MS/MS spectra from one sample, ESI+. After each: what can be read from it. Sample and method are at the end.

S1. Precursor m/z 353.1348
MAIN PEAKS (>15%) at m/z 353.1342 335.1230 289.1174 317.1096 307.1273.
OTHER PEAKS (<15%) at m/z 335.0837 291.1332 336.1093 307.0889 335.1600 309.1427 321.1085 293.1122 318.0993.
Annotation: Best ion formula, uncertain: C16H21N2O7+. (p = 0.75). It comes off at 2.1 min.
Fragment ions: 291.1332: C15H19N2O4+ loss of CH2O3 | 321.1085: C15H17N2O6+ loss of CH4O | 335.1230: C16H19N2O6+ loss of H2O | 336.1093: C16H18NO7+ loss of NH3 | 353.1342: C16H21N2O7+ (precursor)

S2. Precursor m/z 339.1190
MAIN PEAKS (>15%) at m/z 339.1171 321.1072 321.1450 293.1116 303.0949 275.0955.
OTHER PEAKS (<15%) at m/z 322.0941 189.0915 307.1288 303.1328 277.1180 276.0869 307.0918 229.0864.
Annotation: No confident formula. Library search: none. It comes off at 2.1 min.

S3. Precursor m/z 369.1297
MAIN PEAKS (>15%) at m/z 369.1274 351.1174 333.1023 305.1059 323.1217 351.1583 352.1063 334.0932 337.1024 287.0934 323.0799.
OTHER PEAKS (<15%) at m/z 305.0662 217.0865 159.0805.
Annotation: Precursor loses H2O + NH3 to 334.0932. No confident formula. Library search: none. It comes off at 2.1 min.

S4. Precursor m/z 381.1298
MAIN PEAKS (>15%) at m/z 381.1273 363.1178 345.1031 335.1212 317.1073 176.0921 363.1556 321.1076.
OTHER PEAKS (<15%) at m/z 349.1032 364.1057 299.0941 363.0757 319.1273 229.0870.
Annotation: Precursor loses CH4O to 349.1032. Formula candidates: C17H21N2O8+, score 0.94. If right, neutral C17H20N2O8, [M+H]+. Under C17H21N2O8+: main product ions: 363.1178 C17H19N2O7+, 349.1032 C16H17N2O7+, 321.1076 C15H17N2O6+, 229.0870 C14H13O3+, 176.0921 C7H14NO4+. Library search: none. It comes off at 2.2 min.

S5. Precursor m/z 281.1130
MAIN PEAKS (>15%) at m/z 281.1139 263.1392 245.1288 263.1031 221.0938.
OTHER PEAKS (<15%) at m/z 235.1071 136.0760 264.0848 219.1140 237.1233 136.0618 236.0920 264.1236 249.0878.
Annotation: Best ion formula, uncertain: C13H17N2O5+. Another ion of the same compound would help confirm this. It comes off at 2.2 min.

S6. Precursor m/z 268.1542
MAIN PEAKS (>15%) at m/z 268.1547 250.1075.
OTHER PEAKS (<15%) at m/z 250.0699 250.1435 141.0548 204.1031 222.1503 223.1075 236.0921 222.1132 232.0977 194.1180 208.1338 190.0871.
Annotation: Composition C14H22NO4+; not identified further. It comes off at 2.2 min.

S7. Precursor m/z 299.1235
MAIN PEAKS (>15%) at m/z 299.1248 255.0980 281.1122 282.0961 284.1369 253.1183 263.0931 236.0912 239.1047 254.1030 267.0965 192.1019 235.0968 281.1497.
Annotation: Best ion formula, uncertain: C13H19N2O6+. (p = 0.72). It comes off at 2.2 min.
Fragment ions: 192.1019: C11H14NO2+ loss of C2H5NO4 | 236.0912: C12H14NO4+ loss of CH5NO2 | 253.1183: C12H17N2O4+ loss of CH2O2 | 254.1030: C12H16NO5+ loss of CH3NO | 255.0980: C11H15N2O5+ loss of C2H4O | 299.1248: C13H19N2O6+ (precursor)

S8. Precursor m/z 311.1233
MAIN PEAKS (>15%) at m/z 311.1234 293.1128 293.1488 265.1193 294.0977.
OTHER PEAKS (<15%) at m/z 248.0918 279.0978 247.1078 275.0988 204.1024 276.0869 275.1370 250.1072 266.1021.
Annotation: Likely formula C14H18N2O6 ([M+H]+, ion C14H19N2O6+). (p = 0.85). It comes off at 2.2 min.
Fragment ions: 204.1024: C12H14NO2+ loss of C2H5NO4 | 247.1078: C13H15N2O3+ loss of CH2O2 + H2O | 248.0918: C13H14NO4+ loss of CH5NO2 | 250.1072: C13H16NO4+ loss of CH3NO2 | 265.1193: C13H17N2O4+ loss of CH2O2 | 266.1021: C13H16NO5+ loss of CH3NO | 276.0869: C14H14NO5+ loss of H2O + NH3 | 279.0978: C13H15N2O5+ loss of CH4O | 293.1128: C14H17N2O5+ loss of H2O | 294.0977: C14H16NO6+ loss of NH3 | 311.1234: C14H19N2O6+ (precursor)

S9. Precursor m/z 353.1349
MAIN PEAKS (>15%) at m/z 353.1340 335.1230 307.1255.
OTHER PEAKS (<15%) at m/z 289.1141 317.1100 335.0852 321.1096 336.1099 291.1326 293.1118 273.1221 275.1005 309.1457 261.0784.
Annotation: Best ion formula, uncertain: C16H21N2O7+. (p = 0.60). It comes off at 2.2 min.
Fragment ions: 273.1221: C12H19NO6+• | 275.1005: C11H17NO7+• | 309.1457: C15H21N2O5+ loss of CO2 | 321.1096: C15H17N2O6+ loss of CH4O | 335.1230: C16H19N2O6+ loss of H2O | 353.1340: C16H21N2O7+ (precursor)

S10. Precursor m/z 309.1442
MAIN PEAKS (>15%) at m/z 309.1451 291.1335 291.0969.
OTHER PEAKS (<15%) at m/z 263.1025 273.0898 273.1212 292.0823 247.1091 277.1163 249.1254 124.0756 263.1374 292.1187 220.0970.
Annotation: Composition C15H21N2O5+; not identified further. A better scan would help confirm this. (p = 0.95). It comes off at 2.2 min.
Fragment ions: 124.0756: C7H10NO+ loss of C8H11NO4 | 220.0970: C12H14NO3+ loss of C3H7NO2 | 247.1091: C13H15N2O3+ loss of C2H6O2 | 263.1025: C13H15N2O4+ loss of C2H6O | 291.1335: C15H19N2O4+ loss of H2O | 292.1187: C15H18NO5+ loss of NH3 | 309.1451: C15H21N2O5+ (precursor)

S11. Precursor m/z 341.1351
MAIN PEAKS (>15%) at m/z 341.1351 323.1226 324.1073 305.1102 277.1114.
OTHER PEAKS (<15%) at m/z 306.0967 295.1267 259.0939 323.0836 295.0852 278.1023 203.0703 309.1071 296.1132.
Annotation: Composition C15H21N2O7+; not identified further. A better scan would help confirm this. It comes off at 2.2 min.

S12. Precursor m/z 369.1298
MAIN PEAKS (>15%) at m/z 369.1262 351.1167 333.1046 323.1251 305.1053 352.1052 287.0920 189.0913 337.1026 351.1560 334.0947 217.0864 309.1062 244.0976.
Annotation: Precursor loses CH2O2 to 323.1251. No confident formula. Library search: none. It comes off at 2.2 min.

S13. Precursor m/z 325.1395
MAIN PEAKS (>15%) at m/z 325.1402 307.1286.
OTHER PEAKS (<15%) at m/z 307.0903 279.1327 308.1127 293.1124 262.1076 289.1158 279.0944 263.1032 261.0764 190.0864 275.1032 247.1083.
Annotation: Likely formula C15H20N2O6 ([M+H]+, ion C15H21N2O6+). (p = 0.73). It comes off at 2.2 min.
Fragment ions: 190.0864: C11H12NO2+ loss of C4H9NO4 | 247.1083: C13H15N2O3+ loss of C2H6O3 | 261.0764: C14H13O5+ loss of CH8N2O | 262.1076: C14H16NO4+ loss of CH5NO2 | 263.1032: C13H15N2O4+ loss of C2H6O2 | 275.1032: C14H15N2O4+ loss of CH6O2 | 293.1124: C14H17N2O5+ loss of CH4O | 307.1286: C15H19N2O5+ loss of H2O | 308.1127: C15H18NO6+ loss of NH3 | 325.1402: C15H21N2O6+ (precursor)

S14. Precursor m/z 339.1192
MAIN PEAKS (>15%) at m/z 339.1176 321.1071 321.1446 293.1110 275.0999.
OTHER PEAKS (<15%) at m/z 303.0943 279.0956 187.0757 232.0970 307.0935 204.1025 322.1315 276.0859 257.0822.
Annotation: Likely formula C15H18N2O7 ([M+H]+, ion C15H19N2O7+). It comes off at 2.3 min.

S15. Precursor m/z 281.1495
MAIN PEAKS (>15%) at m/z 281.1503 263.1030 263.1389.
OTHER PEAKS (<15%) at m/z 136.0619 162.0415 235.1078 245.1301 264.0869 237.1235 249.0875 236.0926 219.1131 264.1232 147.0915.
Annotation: Best ion formula, uncertain: C14H21N2O4+. It comes off at 2.3 min.

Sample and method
Source given for the study: environmental samples
Instrument: Q-Exactive
Preparation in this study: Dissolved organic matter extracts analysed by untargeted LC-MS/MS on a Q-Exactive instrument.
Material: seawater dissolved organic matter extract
Method: Q-Exactive LC-MS/MS
Dataset: DOM Scripps Pier - 02162016
